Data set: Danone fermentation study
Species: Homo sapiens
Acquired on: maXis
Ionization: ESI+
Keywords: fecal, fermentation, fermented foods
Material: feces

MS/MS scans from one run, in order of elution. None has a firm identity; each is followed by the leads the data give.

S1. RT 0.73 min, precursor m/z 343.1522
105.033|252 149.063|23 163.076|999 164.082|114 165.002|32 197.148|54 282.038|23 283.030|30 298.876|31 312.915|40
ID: Tentatively Di(propylene glycol) dibenzoate, CC(COCC(C)OC(=O)c1ccccc1)OC(=O)c1ccccc1 or a related isomer (C20H22O5, [M+H]+). A better scan would help confirm this. Estimated probability 0.68.
Annotated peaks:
  m/z 105.033 C7H5O+
  m/z 163.076 C10H11O2+
  m/z 164.082 C10H12O2+•
Ranked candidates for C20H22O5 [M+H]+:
  Di(propylene glycol) dibenzoate, CC(COCC(C)OC(=O)c1ccccc1)OC(=O)c1ccccc1, p=0.36
  2-(2-benzoyloxypropoxy)propyl benzoate, CC(COC(=O)c1ccccc1)OCC(C)OC(=O)c1ccccc1, p=0.08
  3-(3-benzoyloxypropoxy)propyl benzoate, O=C(OCCCOCCCOC(=O)c1ccccc1)c1ccccc1, p=0.07
  2-(1-benzoyloxypropan-2-yloxy)propyl benzoate, CC(COC(=O)c1ccccc1)OC(C)COC(=O)c1ccccc1, p=0.06
  none of these, p=0.43

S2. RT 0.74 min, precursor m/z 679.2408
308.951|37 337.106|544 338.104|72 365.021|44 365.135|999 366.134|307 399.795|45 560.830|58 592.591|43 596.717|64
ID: Tentative composition C35H35N8O5S+. A better scan would help confirm this. Estimated probability 0.60.
Ranked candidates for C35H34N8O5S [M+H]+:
  [C-]#[N+]C(=Cc1cc2c(s1)-c1ccc(N(C)CCOC(=O)NCc3ccc(COc4nc(N)nc5nc[nH]c45)cc3)cc1C2(C)C)C(=O)OC, p=0.17
  COC(=O)C(C#N)=Cc1cc2c(s1)-c1ccc(N(C)CCOC(=O)NCc3ccc(COc4nc(N)nc5nc[nH]c45)cc3)cc1C2(C)C, p=0.07
  none of these, p=0.76

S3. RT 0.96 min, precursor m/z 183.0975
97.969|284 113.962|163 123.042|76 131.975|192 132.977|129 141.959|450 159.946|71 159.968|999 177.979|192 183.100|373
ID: Likely inorganic or metal-containing ion. Estimated probability 0.80.

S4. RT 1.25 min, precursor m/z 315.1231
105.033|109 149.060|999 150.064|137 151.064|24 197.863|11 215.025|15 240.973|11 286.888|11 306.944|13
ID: [M+H]+ of C18H18O5; best candidate, uncertain: Diethylene glycol dibenzoate, O=C(OCCOCCOC(=O)c1ccccc1)c1ccccc1. Estimated probability 0.62.
Annotated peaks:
  m/z 105.033 C7H5O+
  m/z 149.060 C9H9O2+
Ranked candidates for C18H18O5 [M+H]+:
  Diethylene glycol dibenzoate, O=C(OCCOCCOC(=O)c1ccccc1)c1ccccc1, p=0.62
  none of these, p=0.38

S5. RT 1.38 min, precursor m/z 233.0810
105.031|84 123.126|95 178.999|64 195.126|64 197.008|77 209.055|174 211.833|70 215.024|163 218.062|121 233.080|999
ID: Tentative composition C13H13O4+. A better scan would help confirm this.

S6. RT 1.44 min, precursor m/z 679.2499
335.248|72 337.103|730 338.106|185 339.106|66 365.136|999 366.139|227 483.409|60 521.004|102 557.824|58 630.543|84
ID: Ranked ion formulas (unconfirmed): C35H39N2O12+, score 0.12. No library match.

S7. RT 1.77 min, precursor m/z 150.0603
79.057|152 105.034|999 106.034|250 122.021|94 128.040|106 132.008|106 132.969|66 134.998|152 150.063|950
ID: Tentative composition C7H10NaO2+. The selected precursor is its M+1 isotope peak.

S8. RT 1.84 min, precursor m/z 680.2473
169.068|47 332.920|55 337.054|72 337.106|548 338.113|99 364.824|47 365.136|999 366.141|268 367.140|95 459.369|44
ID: Tentative composition C35H35N8O5S+. The selected precursor is its M+1 isotope peak. Estimated probability 0.66.

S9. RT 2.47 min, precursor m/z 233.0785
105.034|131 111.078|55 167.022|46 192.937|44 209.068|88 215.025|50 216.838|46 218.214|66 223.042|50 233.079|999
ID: Composition C11H14NaO4+; not identified further. Another ion of the same compound would help confirm this.

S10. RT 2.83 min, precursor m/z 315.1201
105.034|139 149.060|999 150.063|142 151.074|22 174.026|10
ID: [M+H]+ of C18H18O5; best candidate, uncertain: Diethylene glycol dibenzoate, O=C(OCCOCCOC(=O)c1ccccc1)c1ccccc1. Estimated probability 0.62.
Annotated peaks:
  m/z 105.034 C7H5O+
  m/z 149.060 C9H9O2+
Ranked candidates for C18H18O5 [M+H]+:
  Diethylene glycol dibenzoate, O=C(OCCOCCOC(=O)c1ccccc1)c1ccccc1, p=0.62
  none of these, p=0.38

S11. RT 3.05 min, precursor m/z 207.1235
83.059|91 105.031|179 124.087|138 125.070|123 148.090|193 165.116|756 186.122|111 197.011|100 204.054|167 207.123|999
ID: Tentative composition C10H15N4O+. A better scan would help confirm this.

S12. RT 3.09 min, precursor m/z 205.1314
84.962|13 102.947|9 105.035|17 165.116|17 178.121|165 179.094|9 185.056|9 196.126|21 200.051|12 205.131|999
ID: Tentative composition C10H18N2NaO+. A better scan would help confirm this.

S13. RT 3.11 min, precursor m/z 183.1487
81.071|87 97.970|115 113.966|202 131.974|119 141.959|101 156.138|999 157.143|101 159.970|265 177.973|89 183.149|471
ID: Ion C10H19N2O+, likely [M+H]+ of C10H18N2O; structure open. Estimated probability 0.88.
Annotated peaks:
  m/z 156.138 C9H18NO+ (loss of HCN)
  m/z 183.149 C10H19N2O+ (precursor)

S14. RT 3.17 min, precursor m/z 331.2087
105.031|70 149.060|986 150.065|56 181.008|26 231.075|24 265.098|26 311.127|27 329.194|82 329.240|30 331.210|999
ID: No confident formula. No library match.

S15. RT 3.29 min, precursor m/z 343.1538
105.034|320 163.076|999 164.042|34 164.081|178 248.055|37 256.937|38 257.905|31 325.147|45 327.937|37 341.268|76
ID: Tentative composition C20H23O5+. Another ion of the same compound would help confirm this. Estimated probability 0.89.
Annotated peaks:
  m/z 105.034 C7H5O+
  m/z 163.076 C10H11O2+

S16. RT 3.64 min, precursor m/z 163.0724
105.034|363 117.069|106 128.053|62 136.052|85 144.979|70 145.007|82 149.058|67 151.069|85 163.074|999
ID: Tentative composition C8H12NaO2+. A better scan would help confirm this.

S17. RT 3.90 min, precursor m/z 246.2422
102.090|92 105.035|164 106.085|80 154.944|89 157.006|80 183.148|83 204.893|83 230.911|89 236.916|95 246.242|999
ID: Tentative composition C14H32NO2+.

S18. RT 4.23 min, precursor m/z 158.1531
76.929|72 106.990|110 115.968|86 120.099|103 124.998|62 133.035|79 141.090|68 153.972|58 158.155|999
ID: Tentative composition C9H20NO+. A better scan would help confirm this.

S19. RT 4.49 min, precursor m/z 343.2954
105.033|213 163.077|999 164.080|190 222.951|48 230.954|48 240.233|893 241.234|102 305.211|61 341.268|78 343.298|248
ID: Tentative composition C19H39N2O3+. A better scan would help confirm this.

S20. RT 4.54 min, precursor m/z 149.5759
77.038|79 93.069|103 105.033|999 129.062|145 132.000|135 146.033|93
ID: No confident formula. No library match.

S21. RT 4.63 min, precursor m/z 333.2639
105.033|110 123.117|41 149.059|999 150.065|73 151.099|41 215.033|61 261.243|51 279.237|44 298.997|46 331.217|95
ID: Tentative composition C18H37O5+. A better scan would help confirm this.

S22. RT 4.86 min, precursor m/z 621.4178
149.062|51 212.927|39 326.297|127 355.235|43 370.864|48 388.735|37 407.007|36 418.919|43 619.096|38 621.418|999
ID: Composition C30H62NaO11+; not identified further. Another ion of the same compound would help confirm this.

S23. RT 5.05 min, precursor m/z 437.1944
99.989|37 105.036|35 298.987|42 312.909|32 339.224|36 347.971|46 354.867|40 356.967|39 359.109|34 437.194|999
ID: Tentative composition C24H30NaO6+. A better scan would help confirm this.

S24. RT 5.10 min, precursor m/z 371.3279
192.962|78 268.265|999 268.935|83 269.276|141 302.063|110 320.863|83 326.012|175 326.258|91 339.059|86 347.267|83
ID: Tentative composition C21H43N2O3+. A better scan would help confirm this. Estimated probability 0.83.
Annotated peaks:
  m/z 268.265 C17H34NO+

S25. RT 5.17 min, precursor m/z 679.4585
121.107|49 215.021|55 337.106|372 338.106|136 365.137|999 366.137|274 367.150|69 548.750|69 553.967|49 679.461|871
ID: Tentative composition C33H68NaO12+. Another ion of the same compound would help confirm this.

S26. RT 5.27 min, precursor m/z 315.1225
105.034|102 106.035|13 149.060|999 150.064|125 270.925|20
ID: [M+H]+ of C18H18O5; best candidate, uncertain: Diethylene glycol dibenzoate, O=C(OCCOCCOC(=O)c1ccccc1)c1ccccc1. Estimated probability 0.62.
Annotated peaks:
  m/z 105.034 C7H5O+
  m/z 149.060 C9H9O2+
Ranked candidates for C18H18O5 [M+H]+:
  Diethylene glycol dibenzoate, O=C(OCCOCCOC(=O)c1ccccc1)c1ccccc1, p=0.62
  none of these, p=0.38

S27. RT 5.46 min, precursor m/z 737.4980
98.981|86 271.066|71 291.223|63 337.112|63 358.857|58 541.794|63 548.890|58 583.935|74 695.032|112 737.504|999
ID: Tentative composition C36H74NaO13+. Another ion of the same compound would help confirm this.

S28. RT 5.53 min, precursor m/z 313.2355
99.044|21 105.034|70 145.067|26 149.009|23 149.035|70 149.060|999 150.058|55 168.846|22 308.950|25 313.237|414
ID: Tentative composition C18H33O4+. A better scan would help confirm this. Estimated probability 0.83.
Annotated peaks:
  m/z 105.034 C7H5O+
  m/z 149.060 C9H9O2+
  m/z 313.237 C18H33O4+ (precursor)

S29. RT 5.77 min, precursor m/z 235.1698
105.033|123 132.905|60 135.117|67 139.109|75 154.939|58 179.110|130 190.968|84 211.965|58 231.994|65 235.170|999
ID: Tentative composition C15H23O2+.

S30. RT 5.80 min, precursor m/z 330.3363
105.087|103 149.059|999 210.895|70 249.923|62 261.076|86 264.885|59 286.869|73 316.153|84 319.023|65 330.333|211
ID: Tentative composition C20H44NO2+.
